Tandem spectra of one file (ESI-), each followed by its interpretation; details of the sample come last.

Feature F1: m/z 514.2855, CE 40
69.9723 / 5
79.9579 / 9
124.0075 / 4 C2H6NO3S-
302.2852 / 11 C21H36N-
465.1798 / 5
506.3937 / 5
514.2843 / 100 C26H44NO7S- precursor
Annotation: [M-H]- of C26H45NO7S; a weak lead is Taurocholic acid, CC(CCC(=O)NCCS(=O)(=O)O)C1CCC2C3C(O)CC4CC(O)CCC4(C)C3CC(O)C12C or something close to it. Elutes at 12.4 min.
Candidates for C26H45NO7S [M-H]-, with the chance of each: CC(CCC(=O)NCCS(=O)(=O)O)C1CCC2C3(O)CCC4CC(O)CCC4(C)C3CC(O)C12C (0.21); CC(CCC(=O)NCCS(=O)(=O)O)C1CCC2C3CC(O)C4CC(O)CCC4(C)C3CC(O)C12C (0.10); taurohyocholic acid, CC(CCC(=O)NCCS(=O)(=O)O)C1CCC2C3C(O)C(O)C4CC(O)CCC4(C)C3CCC12C (0.05); Taurocholic acid, CC(CCC(=O)NCCS(=O)(=O)O)C1CCC2C3C(O)CC4CC(O)CCC4(C)C3CC(O)C12C (0.04); none of these (0.60)

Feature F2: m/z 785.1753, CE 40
121.0301 / 100 C7H5O2-
209.0461 / 76 C10H9O5-
302.2825 / 36
302.3174 / 22
535.3754 / 15
Annotation: [M-H]- of C40H34O17; best candidate, uncertain: O=C(O)c1ccc(C(=O)OCCOC(=O)c2ccc(C(=O)OCCOC(=O)c3ccc(C(=O)OCCOC(=O)c4ccc(C(=O)OCCO)cc4)cc3)cc2)cc1. A better scan would help confirm this. Elutes at 12.6 min.
Candidates for C40H34O17 [M-H]-, with the chance of each: O=C(O)c1ccc(C(=O)OCCOC(=O)c2ccc(C(=O)OCCOC(=O)c3ccc(C(=O)OCCOC(=O)c4ccc(C(=O)OCCO)cc4)cc3)cc2)cc1 (0.61); none of these (0.39)

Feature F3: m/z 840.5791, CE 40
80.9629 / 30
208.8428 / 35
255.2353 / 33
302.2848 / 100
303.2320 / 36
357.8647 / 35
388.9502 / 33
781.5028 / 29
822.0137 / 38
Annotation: Ion formula probably C46H83NO10P-. Elutes at 12.6 min.

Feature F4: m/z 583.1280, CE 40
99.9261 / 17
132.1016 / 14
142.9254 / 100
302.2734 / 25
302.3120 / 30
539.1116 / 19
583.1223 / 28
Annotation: Likely inorganic or metal-containing ion. A better scan would help confirm this. Elutes at 12.7 min.

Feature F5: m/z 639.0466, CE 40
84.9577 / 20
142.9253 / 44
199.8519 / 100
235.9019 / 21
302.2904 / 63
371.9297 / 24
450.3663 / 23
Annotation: Likely inorganic or metal-containing ion. Elutes at 12.7 min.

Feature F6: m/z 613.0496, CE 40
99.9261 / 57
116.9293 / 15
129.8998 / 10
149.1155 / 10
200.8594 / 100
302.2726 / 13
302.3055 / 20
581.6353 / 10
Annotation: Likely inorganic or metal-containing ion. Elutes at 12.7 min.

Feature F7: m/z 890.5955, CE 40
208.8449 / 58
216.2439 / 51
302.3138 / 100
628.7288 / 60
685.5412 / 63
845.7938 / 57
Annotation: The ion is C50H85NO10P-. A better scan would help confirm this. Some main peaks are unassigned, so the spectrum may be mixed. Elutes at 13.4 min.

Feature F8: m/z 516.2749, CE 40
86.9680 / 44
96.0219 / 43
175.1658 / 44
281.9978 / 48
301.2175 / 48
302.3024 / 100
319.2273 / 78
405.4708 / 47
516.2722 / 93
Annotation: Ion formula probably C25H43NO8P-. A better scan would help confirm this. Elutes at 13.4 min.

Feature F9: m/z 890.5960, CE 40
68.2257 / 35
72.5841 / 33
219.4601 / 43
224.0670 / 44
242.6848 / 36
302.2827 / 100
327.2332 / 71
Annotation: The ion is C50H85NO10P-. A better scan would help confirm this. Elutes at 13.5 min.

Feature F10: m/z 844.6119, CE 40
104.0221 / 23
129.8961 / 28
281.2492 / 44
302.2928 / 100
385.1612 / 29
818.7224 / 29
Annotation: Ion formula probably C46H87NO10P-. A better scan would help confirm this. Some main peaks are unassigned, so the spectrum may be mixed. Elutes at 13.5 min.

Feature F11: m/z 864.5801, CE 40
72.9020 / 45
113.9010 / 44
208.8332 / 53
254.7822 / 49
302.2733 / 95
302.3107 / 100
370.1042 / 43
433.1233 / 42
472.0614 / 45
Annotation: Ion formula probably C48H83NO10P-. A better scan would help confirm this. Elutes at 13.7 min.

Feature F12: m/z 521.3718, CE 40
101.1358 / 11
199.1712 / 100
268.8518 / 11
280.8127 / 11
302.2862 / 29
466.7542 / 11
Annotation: Tentative formulas, best first: C28H49N4O5- (54% of fragment height). Elutes at 13.7 min.

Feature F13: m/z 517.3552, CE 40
59.0140 / 100 C2H3O2-
169.8151 / 20
302.2833 / 47
401.7257 / 21
Annotation: Ion formula probably C31H49O6-. Elutes at 13.9 min.

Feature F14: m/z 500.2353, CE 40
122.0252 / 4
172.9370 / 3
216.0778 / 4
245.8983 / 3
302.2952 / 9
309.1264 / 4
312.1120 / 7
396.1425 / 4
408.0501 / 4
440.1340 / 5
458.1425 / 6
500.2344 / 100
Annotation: Ion formula probably C25H34N5O4S-. A better scan would help confirm this. Elutes at 14.0 min.

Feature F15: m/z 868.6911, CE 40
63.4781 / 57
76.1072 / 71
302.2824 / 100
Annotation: Ion formula probably C50H94NO10-. A better scan would help confirm this. Some main peaks are unassigned, so the spectrum may be mixed. Elutes at 14.0 min.

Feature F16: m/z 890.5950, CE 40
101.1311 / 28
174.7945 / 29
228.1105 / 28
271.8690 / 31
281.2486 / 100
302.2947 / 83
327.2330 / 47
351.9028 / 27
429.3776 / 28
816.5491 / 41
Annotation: The ion is C50H85NO10P-. A better scan would help confirm this. Elutes at 14.2 min.

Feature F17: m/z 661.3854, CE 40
79.9576 / 11
96.9603 / 64 HO4S-
139.8927 / 5
222.1206 / 5
302.3018 / 14
473.3204 / 6
548.0718 / 7
661.3859 / 100 C30H61O13S- precursor
Annotation: Ion C30H61O13S-, likely [M-H]- of C30H62O13S; structure open. A better scan would help confirm this. Elutes at 14.3 min.
Candidates for C30H62O13S [M-H]-, with the chance of each: CCCCCCCCCCCCOCCOCCOCCOCCOCCOCCOCCOCCOCCOS(=O)(=O)O (0.34); none of these (0.66)

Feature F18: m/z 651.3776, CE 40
53.0393 / 11 C4H5-
71.9975 / 10
183.0120 / 31 C8H7O3S-
205.9692 / 11
302.2825 / 38
325.1854 / 100 C18H29O3S-
435.0358 / 12
Annotation: Ion formula probably C36H59O6S2-. This ion alone may not settle the call. Elutes at 14.4 min.

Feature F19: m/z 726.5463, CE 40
78.9593 / 10 O3P-
156.1874 / 6
183.0132 / 11
261.0423 / 6
270.8130 / 6
281.2495 / 100 C18H33O2-
302.2924 / 29
325.1836 / 23
326.1874 / 16
462.3080 / 7
726.5425 / 18 C41H77NO7P- precursor
Annotation: A weak lead: PE O-36:3, C41H78NO7P, [M-H]-. Elutes at 14.4 min.

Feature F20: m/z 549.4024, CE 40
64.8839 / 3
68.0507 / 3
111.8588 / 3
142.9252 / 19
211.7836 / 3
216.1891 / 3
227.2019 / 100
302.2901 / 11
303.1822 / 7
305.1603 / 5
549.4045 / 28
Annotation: Tentative formulas, best first: C29H57O9- (53% of fragment height). Assuming C29H57O9-: main product ions: 305.1603 C14H25O7-, 303.1822 C15H27O6-, 227.2019 C14H27O2-. Elutes at 14.4 min.

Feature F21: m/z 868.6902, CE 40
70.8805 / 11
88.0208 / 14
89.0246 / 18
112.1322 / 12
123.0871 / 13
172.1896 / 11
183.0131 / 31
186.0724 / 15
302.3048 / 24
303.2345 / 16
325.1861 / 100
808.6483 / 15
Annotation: Ion formula probably C50H94NO10-. The spectrum may be mixed. Elutes at 14.4 min.

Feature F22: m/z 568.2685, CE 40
78.9593 / 55 O3P-
96.9698 / 5 H2O4P-
152.9963 / 100 C3H6O5P-
171.0066 / 3
481.2370 / 33 C25H38O7P- (C3H5NO2 lost)
568.2697 / 4 C28H43NO9P- precursor
Annotation: Probably LPS 22:6, C28H44NO9P, as [M-H]-. Elutes at 14.5 min.

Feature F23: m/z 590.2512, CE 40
78.9594 / 92 O3P-
109.0597 / 7
152.9964 / 100
172.9457 / 10
262.0104 / 21 C6H10NNaO7P-
280.0205 / 11 C6H12NNaO8P-
302.2737 / 11
302.3092 / 16
418.0555 / 9
503.2167 / 13
590.2523 / 53 C28H42NNaO9P- precursor
Annotation: A weak lead: LPS 22:6, C28H44NO9P, [M+Na-2H]-. This ion alone may not settle the call. Elutes at 14.5 min.

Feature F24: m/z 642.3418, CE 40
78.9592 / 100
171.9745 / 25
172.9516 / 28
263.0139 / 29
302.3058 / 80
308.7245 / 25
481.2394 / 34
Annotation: Unassigned. Elutes at 14.5 min.

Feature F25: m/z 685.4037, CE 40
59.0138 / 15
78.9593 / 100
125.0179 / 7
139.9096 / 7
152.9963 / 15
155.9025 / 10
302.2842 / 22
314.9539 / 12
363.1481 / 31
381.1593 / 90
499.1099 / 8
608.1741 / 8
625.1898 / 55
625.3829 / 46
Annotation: Mass differences fit C2H4O2 to 625.3829. The spectrum may be mixed. Elutes at 14.5 min.

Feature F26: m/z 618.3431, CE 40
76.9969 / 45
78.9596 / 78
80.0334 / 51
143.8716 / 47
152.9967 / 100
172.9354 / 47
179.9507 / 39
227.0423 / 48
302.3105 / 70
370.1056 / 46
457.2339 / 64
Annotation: Ion formula probably C30H53NO10P-. A better scan would help confirm this. Elutes at 14.5 min.

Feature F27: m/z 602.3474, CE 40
59.0140 / 30 C2H3O2-
78.9593 / 30 O3P-
152.9968 / 5 C3H6O5P-
168.0439 / 5 C4H11NO4P-
224.0701 / 12 C7H15NO5P-
242.0808 / 4 C7H17NO6P-
259.2425 / 5
302.2978 / 4
303.2333 / 76 C20H31O2-
528.3104 / 100 C27H47NO7P- (C3H6O2 lost)
Annotation: Ion formula probably C30H53NO9P-. Elutes at 14.5 min.

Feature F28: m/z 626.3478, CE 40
59.0140 / 32 C2H3O2-
78.9593 / 37 O3P-
152.9959 / 6 C3H6O5P-
168.0434 / 4 C4H11NO4P-
224.0700 / 17 C7H15NO5P-
283.2440 / 17 C21H31-
302.3032 / 9
327.2332 / 49 C22H31O2-
363.1480 / 11
364.1508 / 19
381.1595 / 34
382.1615 / 58
552.2153 / 5
552.3109 / 100 C29H47NO7P- (C3H6O2 lost)
Annotation: A weak lead: LPC 22:6, C30H50NO7P, [M+CH3COO]-. Elutes at 14.5 min.

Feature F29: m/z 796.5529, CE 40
61.0321 / 7
78.9593 / 24 O3P-
80.9623 / 8
109.1050 / 7
116.9286 / 7
125.0591 / 7
152.9958 / 8 C3H6O5P-
253.2173 / 100 C16H29O2-
302.2953 / 28
303.2342 / 41 C20H31O2-
376.1329 / 8 C19H23NO5P-
528.3097 / 88 C27H47NO7P-
653.1586 / 8
695.2413 / 9
Annotation: Ion formula probably C44H79NO9P-. Elutes at 14.6 min.

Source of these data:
Mass spectrometer: Thermo Q Exactive HF hybrid Orbitrap
Run details: run type: pooled QC; material: Brain cortex; chromatography: Reversed phase; Thermo Hypersil GOLD aQ (100 x 2.1mm,1.9um)
Study: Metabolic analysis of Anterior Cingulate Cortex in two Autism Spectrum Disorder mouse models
